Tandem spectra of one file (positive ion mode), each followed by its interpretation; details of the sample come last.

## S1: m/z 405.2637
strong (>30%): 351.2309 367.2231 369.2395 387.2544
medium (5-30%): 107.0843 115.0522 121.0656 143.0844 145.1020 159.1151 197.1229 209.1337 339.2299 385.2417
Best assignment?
Neutral losses: 3 H2O to 351.2309. Composition C24H37O5+; not identified further. Retention 3.2 min.

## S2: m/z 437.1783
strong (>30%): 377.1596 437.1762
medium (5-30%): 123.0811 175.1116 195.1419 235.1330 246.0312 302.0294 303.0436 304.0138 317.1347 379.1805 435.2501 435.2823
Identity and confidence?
Tentative composition C20H30NaO9+. Estimated probability 0.79. Retention 3.1 min.

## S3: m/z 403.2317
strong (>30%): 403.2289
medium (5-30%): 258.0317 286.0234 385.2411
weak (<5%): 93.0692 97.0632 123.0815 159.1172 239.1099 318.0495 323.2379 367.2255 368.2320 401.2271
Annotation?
Low-mass fragments fit 159.1172 C12H15+, 93.0692 C7H9+. Formula: undetermined. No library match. Retention 3.1 min.

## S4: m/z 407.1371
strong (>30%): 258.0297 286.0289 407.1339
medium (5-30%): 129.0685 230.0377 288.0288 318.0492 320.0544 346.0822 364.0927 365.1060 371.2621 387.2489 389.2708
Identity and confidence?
Likely Amlodipine metabolite M9, CCOC(=O)c1c(COCCN)nc(C)c(C(=O)OC)c1-c1ccccc1Cl or a close isomer (C20H23ClN2O5, [M+H]+). Retention 3.1 min.

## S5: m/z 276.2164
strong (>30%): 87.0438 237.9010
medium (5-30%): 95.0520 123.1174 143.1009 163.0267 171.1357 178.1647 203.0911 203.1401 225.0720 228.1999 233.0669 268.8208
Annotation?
Low-mass fragments fit 87.0438 C4H7O2+. Formula: undetermined. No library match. Retention 3.1 min.

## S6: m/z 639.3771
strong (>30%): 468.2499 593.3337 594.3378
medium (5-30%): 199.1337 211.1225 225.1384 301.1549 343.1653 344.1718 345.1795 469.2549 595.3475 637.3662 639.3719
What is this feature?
Neutral losses: C2H6O to 593.3337. Likely formula C35H50N4O7 ([M+H]+, ion C35H51N4O7+). Estimated probability 0.89. Retention 3.0 min.

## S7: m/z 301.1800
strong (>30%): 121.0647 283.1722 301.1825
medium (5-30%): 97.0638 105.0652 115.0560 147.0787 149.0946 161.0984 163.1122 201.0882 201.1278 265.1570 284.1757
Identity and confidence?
Composition C19H25O3+; not identified further. Retention 2.9 min.

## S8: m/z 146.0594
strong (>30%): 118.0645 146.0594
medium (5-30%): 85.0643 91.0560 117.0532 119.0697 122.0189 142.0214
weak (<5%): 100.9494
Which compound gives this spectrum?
Neutral losses: CO to 118.0645. Composition C9H8NO+; not identified further. This scan alone may not settle the call. Estimated probability 0.94. Retention 2.8 min.

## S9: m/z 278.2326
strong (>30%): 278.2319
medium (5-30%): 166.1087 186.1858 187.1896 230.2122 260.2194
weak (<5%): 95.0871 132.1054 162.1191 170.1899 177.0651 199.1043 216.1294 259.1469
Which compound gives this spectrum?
Tentative composition C14H32NO4+. Estimated probability 0.59. Retention 2.9 min.

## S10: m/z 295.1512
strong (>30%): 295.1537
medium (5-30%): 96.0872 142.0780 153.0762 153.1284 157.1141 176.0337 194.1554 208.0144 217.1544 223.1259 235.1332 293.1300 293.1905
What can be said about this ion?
Formula: undetermined. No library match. Retention 3.2 min.

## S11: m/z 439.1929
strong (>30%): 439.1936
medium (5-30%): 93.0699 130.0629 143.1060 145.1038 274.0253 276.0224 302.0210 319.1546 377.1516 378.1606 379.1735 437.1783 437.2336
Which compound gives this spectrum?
Composition C20H32NaO9+; not identified further. This scan alone may not settle the call. Retention 3.1 min.

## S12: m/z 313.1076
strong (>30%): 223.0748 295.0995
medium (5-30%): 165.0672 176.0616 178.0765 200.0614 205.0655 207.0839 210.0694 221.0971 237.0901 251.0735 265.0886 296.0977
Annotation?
Likely formula C18H16O5 ([M+H]+, ion C18H17O5+). Retention 2.9 min.

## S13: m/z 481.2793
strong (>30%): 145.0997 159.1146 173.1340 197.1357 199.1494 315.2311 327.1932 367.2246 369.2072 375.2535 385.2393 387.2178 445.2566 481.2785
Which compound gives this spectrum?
Neutral losses: 2 H2O to 445.2566. Likely formula C26H40O8 ([M+H]+, ion C26H41O8+). Estimated probability 0.76. Retention 2.9 min.

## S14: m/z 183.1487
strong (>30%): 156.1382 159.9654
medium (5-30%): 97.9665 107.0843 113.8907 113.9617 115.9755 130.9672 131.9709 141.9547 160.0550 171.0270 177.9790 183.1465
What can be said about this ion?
Neutral losses: HCN to 156.1382. Likely formula C10H18N2O ([M+H]+, ion C10H19N2O+). Retention 2.7 min.

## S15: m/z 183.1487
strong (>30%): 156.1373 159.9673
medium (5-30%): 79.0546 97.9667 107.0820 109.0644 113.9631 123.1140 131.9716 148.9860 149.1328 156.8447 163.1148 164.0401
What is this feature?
Neutral losses: HCN to 156.1373. Likely formula C10H18N2O ([M+H]+, ion C10H19N2O+). Retention 3.2 min.

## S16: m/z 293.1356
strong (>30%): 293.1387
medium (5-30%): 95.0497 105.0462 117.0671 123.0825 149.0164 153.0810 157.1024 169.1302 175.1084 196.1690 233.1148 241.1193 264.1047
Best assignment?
Neutral losses: C2H4O2 to 233.1148. Low-mass fragments fit 95.0497 C6H7O+. Formula: undetermined. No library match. Retention 3.1 min.

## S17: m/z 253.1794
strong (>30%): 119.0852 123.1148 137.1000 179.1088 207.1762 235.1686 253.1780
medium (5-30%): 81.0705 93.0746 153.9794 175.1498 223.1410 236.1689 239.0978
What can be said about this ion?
Neutral losses: H2O to 235.1686. Composition C15H25O3+; not identified further. Some main peaks are unassigned, so the spectrum may be mixed. Retention 2.8 min.

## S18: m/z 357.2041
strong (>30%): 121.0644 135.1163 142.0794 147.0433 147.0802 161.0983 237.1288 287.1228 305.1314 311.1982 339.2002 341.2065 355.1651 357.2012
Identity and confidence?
Neutral losses: CH2O2 to 311.1982. Composition C22H29O4+; not identified further. This scan alone may not settle the call. Some main peaks are unassigned, so the spectrum may be mixed. Retention 3.2 min.

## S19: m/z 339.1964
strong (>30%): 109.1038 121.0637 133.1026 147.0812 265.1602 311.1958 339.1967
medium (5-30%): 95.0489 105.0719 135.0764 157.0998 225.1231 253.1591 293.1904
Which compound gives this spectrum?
Neutral losses: CH2O2 to 293.1904. Tentative composition C22H27O3+. Retention 3.2 min.

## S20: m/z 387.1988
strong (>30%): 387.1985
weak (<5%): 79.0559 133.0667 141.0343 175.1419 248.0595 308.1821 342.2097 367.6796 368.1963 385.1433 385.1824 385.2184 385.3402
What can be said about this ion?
Tentative composition C17H32NaO8+. This ion alone may not settle the call. Retention 2.8 min.

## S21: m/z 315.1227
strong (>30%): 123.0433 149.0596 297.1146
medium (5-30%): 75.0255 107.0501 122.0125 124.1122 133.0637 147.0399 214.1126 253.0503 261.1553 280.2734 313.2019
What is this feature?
Likely formula C18H18O5 ([M+H]+, ion C18H19O5+). Estimated probability 0.79. Retention 3.0 min.
Ranked candidates for C18H18O5 [M+H]+: 6'-Hydroxyenterolactone, O=C1OCC(Cc2cc(O)ccc2O)C1Cc1cccc(O)c1 0.15 | 6-Hydroxyenterolactone, O=C1OCC(Cc2cccc(O)c2)C1Cc1cc(O)ccc1O 0.07 | 2-Hydroxyenterolactone, O=C1OCC(Cc2cccc(O)c2)C1Cc1cccc(O)c1O 0.06 | 2'-Hydroxyenterolactone, O=C1OCC(Cc2cccc(O)c2O)C1Cc1cccc(O)c1 0.06 | 4'-Hydroxyenterolactone, O=C1OCC(Cc2ccc(O)c(O)c2)C1Cc1cccc(O)c1 0.04 | something else 0.62

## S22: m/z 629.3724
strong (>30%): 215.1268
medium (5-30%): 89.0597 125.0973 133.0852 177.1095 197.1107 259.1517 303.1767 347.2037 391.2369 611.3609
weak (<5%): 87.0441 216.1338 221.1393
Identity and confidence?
Neutral losses: H2O to 611.3609. Likely formula C29H56O14 ([M+H]+, ion C29H57O14+). This scan alone may not settle the call. Estimated probability 0.78. Retention 3.0 min.
Ranked candidates for C29H56O14 [M+H]+: O=C(O)CCCCCCCC(=O)OCCOCCOCCOCCOCCOCCOCCOCCOCCOCCO (in silico) 0.10 | something else 0.90

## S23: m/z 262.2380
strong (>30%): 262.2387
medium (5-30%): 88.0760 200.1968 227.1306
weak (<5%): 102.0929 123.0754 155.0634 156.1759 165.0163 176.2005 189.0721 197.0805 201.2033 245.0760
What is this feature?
Tentative composition C14H32NO3+. This scan alone may not settle the call. Retention 2.8 min.

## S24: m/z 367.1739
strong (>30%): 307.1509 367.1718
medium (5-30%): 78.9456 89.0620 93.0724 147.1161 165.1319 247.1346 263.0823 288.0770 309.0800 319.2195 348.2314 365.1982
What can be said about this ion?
Neutral losses: C2H4O2 to 307.1509. Tentative composition C17H28NaO7+. This scan alone may not settle the call. Retention 3.2 min.

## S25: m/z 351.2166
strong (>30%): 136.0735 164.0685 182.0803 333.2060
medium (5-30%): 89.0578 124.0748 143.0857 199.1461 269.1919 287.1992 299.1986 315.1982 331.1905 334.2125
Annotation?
Neutral losses: H2O to 333.2060, CH2O2 + H2O to 287.1992. Likely formula C20H30O5 ([M+H]+, ion C20H31O5+). Estimated probability 0.77. Retention 2.8 min.

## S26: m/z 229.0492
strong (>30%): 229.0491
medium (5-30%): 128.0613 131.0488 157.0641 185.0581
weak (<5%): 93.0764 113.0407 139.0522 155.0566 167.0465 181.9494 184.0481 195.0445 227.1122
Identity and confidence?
Neutral losses: CO2 to 185.0581. Likely formula C13H8O4 ([M+H]+, ion C13H9O4+). Estimated probability 0.77. Retention 3.1 min.
Ranked candidates for C13H8O4 [M+H]+: Urolithin, O=c1oc2cc(O)ccc2c2ccc(O)cc12 0.35 | 10-methylpyrano[2,3-f]chromene-4,8-dione, Cc1cc(=O)oc2ccc3c(=O)ccoc3c12 0.05 | something else 0.60

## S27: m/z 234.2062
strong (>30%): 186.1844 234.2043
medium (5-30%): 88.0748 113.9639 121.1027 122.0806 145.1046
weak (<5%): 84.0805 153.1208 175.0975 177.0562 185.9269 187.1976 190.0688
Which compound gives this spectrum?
Low-mass fragments fit 122.0806 C4H12NO3+, 88.0748 C4H10NO+. Tentative formulas, best first: C12H28NO3+ (score 0.49, explains 42%). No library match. Retention 2.9 min.

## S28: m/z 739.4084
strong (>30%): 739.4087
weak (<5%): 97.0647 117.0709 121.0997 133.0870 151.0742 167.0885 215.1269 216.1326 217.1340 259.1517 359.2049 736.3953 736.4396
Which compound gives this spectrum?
Tentative composition C33H64NaO16+. This ion alone may not settle the call. Retention 3.0 min.

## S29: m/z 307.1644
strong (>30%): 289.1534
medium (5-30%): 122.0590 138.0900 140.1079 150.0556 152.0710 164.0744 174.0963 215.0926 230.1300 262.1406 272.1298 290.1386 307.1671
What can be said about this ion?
Neutral losses: H2O to 289.1534. Likely formula C16H22N2O4 ([M+H]+, ion C16H23N2O4+). Estimated probability 0.74. Retention 2.8 min.

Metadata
Source: Homo sapiens
Mass spectrometer: maXis
Method: maXis QTOF LC-MS
Treatment: diet with fewer than 10 types of plants
Dataset: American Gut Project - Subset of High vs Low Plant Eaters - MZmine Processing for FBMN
Tags: Metabolomics, Feature Based Molecular Networking
